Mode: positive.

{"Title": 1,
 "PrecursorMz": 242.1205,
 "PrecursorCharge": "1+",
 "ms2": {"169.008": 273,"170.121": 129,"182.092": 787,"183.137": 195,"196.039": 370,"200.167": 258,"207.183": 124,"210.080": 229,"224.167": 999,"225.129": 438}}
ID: Ion formula probably C12H20NO2S+. A better scan would help confirm this. Some main peaks are unassigned, so the spectrum may be mixed. Eluted at 767 s.

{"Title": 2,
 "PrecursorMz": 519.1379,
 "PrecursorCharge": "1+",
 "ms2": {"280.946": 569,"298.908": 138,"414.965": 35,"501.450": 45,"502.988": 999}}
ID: Reads as siloxane background ion. A better scan would help confirm this. Eluted at 667 s.

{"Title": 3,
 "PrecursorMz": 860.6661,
 "ms2": {"97.101": [79, "C7H13+"],"111.117": [58, "C8H15+"],"117.091": [128, "C6H13O2+"],"131.070": [60, "C6H11O3+"],"133.086": [999, "C6H13O3+"],"175.096": [42, "C8H15O4+"],"177.112": [362, "C8H17O4+"],"184.074": 65,"221.138": [57, "C10H21O5+"],"341.341": 36}}
ID: Tentatively CCCCCCCCCCCCCCCCCCOCCOCCOCCOCCOCCOCCOCCOCCOCCOCCOCCOCCOCCO or a related isomer (C44H90O14, [M+NH4]+). Eluted at 691 s.
Candidates for C44H90O14 [M+NH4]+, with the chance of each: CCCCCCCCCCCCCCCCCCOCCOCCOCCOCCOCCOCCOCCOCCOCCOCCOCCOCCOCCO 54%; something else 46%

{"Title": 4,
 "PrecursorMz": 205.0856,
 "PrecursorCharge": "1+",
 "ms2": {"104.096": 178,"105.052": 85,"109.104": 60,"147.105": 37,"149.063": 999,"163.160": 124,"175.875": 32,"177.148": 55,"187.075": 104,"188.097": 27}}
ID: Ion formula probably C12H13O3+. Some main peaks are unassigned, so the spectrum may be mixed. Eluted at 643 s.

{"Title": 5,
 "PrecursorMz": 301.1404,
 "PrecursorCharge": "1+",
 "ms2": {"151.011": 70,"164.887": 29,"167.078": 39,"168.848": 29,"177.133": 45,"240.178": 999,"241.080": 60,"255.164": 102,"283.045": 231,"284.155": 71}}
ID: Ion formula probably C16H22NaO4+. A better scan would help confirm this. Some main peaks are unassigned, so the spectrum may be mixed. Eluted at 665 s.

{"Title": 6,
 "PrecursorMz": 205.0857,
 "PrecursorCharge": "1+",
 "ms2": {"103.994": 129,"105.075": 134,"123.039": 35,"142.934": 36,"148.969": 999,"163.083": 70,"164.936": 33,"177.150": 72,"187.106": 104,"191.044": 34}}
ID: Ion formula probably C12H13O3+. A better scan would help confirm this. Some main peaks are unassigned, so the spectrum may be mixed. Eluted at 721 s.

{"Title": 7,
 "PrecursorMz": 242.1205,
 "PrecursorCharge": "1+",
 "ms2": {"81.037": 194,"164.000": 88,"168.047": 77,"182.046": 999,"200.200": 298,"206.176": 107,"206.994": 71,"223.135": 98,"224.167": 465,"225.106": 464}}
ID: Ion formula probably C12H20NO2S+. A better scan would help confirm this. Some main peaks are unassigned, so the spectrum may be mixed. Eluted at 716 s.

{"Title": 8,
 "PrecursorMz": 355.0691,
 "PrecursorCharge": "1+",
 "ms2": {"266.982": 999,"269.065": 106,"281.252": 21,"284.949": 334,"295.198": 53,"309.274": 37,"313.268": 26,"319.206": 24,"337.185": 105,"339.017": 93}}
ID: Reads as siloxane background ion. A better scan would help confirm this. Eluted at 669 s.

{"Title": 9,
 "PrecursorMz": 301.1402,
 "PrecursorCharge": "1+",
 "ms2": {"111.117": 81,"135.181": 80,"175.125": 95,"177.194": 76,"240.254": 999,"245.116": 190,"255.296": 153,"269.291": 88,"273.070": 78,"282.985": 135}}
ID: The ion is C16H22NaO4+. A better scan would help confirm this. Eluted at 719 s.

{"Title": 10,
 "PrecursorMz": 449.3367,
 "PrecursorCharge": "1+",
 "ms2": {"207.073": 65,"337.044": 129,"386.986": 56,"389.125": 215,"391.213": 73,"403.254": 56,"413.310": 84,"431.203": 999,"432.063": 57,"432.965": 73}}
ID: Ion formula probably C26H45N2O4+. A better scan would help confirm this. Some main peaks are unassigned, so the spectrum may be mixed. Eluted at 688 s.

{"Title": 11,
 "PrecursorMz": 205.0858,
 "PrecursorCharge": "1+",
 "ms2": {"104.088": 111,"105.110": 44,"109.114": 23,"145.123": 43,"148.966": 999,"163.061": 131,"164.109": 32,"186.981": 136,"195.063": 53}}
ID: Ion formula probably C12H13O3+. A better scan would help confirm this. Some main peaks are unassigned, so the spectrum may be mixed. Eluted at 671 s.

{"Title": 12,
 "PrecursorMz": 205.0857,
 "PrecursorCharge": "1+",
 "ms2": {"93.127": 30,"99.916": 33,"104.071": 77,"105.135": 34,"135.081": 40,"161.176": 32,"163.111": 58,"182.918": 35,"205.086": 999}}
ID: Ion formula probably C12H13O3+. A better scan would help confirm this. Eluted at 748 s.

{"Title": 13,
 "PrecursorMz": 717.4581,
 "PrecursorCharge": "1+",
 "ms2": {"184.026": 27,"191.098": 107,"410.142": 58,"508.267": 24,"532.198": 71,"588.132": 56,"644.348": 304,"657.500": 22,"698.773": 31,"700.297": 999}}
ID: Ion formula probably C42H61N4O6+. A better scan would help confirm this. Some main peaks are unassigned, so the spectrum may be mixed. Eluted at 634 s.

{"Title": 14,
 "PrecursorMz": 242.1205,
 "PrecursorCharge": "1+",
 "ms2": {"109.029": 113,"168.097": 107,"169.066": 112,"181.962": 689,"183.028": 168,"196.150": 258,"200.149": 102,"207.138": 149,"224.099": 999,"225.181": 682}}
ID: Ion formula probably C12H20NO2S+. A better scan would help confirm this. Some main peaks are unassigned, so the spectrum may be mixed. Eluted at 637 s.

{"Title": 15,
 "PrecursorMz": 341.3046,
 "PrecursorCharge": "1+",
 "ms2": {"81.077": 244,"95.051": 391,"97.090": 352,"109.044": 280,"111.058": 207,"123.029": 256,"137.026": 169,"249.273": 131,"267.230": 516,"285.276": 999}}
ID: Ion formula probably C21H41O3+. A better scan would help confirm this. Some main peaks are unassigned, so the spectrum may be mixed. Eluted at 702 s.

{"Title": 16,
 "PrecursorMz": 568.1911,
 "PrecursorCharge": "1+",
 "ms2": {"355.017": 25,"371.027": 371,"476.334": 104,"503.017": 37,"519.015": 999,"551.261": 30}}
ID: Reads as siloxane background ion. A better scan would help confirm this. Eluted at 664 s.

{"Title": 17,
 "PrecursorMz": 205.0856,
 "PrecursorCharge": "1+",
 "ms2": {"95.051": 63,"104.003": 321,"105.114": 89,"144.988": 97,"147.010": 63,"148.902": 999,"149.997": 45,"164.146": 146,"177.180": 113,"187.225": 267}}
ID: Ion formula probably C12H13O3+. A better scan would help confirm this. Some main peaks are unassigned, so the spectrum may be mixed. Eluted at 775 s.

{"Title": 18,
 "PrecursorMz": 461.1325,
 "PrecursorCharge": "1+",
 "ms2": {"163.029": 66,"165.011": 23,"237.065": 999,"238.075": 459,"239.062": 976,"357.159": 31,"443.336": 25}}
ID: Tentative formulas, best first: C17H25N4O9S+ 0.15. Eluted at 728 s.

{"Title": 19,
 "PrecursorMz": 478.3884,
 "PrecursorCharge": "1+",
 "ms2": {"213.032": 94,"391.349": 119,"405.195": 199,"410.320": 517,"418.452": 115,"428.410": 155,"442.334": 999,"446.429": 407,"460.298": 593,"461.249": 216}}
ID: Ion formula probably C29H52NO4+. A better scan would help confirm this. Some main peaks are unassigned, so the spectrum may be mixed. Eluted at 710 s.

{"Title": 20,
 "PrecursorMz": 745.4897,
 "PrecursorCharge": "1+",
 "ms2": {"203.068": 60,"219.122": [999, "C10H19O5+"],"660.232": 54,"671.689": 32,"672.484": 74,"685.373": 59,"689.533": 31,"726.765": 74,"727.598": 109,"728.439": 222}}
ID: Ion formula probably C44H65N4O6+. Another ion of the same compound would help confirm this. Eluted at 660 s.

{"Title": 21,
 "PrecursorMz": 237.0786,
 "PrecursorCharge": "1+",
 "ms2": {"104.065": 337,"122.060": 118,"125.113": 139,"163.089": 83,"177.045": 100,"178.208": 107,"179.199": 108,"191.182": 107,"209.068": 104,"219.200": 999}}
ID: By mass alone: 122.060 C7H8NO+. Eluted at 733 s.

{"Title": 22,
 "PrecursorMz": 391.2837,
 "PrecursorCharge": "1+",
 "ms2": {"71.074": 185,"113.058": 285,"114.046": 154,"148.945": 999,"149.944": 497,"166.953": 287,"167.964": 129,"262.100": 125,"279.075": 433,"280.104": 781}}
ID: Ion formula probably C24H39O4+. A better scan would help confirm this. Some main peaks are unassigned, so the spectrum may be mixed. Eluted at 687 s.

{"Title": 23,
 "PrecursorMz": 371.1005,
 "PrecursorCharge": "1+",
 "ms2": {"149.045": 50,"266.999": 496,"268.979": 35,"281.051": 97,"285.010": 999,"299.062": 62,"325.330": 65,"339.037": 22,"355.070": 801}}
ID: Reads as siloxane background ion. A better scan would help confirm this. Eluted at 668 s.

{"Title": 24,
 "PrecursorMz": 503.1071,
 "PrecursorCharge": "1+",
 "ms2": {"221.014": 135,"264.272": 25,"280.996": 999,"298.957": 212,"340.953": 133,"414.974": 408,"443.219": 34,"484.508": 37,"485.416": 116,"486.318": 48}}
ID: Reads as siloxane background ion. A better scan would help confirm this. Eluted at 672 s.

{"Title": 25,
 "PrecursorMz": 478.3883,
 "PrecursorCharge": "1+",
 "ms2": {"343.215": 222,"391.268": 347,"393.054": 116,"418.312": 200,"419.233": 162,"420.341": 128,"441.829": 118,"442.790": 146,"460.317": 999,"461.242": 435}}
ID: Ion formula probably C29H52NO4+. Some main peaks are unassigned, so the spectrum may be mixed. Eluted at 690 s.

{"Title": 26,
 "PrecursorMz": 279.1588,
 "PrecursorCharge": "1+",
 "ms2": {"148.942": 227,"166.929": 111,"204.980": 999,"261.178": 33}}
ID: The ion is C16H23O4+. A better scan would help confirm this. Some main peaks are unassigned, so the spectrum may be mixed. Eluted at 694 s.

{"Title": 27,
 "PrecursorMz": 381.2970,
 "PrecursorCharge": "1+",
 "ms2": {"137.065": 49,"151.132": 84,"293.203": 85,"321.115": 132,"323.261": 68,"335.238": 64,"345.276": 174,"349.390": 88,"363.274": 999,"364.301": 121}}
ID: Ion formula probably C21H42NaO4+. A better scan would help confirm this. Some main peaks are unassigned, so the spectrum may be mixed. Eluted at 712 s.

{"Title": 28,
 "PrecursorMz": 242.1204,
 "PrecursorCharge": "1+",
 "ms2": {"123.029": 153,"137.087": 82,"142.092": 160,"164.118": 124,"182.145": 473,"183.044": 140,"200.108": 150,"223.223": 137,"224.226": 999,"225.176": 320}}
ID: Ion formula probably C12H20NO2S+. A better scan would help confirm this. Some main peaks are unassigned, so the spectrum may be mixed. Eluted at 691 s.

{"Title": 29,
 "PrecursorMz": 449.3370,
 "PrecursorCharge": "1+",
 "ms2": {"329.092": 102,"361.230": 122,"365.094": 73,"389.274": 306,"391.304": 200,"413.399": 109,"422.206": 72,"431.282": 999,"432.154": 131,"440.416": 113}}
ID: Ion formula probably C26H45N2O4+. Some main peaks are unassigned, so the spectrum may be mixed. Eluted at 761 s.

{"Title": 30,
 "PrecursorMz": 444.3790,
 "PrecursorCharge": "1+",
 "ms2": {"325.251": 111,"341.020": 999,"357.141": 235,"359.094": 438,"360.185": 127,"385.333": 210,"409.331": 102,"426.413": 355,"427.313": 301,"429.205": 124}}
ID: Reads as siloxane background ion. A better scan would help confirm this. Eluted at 620 s.

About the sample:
Organism: Homo sapiens
Acquired on: LTQ Velos ETD
Sample: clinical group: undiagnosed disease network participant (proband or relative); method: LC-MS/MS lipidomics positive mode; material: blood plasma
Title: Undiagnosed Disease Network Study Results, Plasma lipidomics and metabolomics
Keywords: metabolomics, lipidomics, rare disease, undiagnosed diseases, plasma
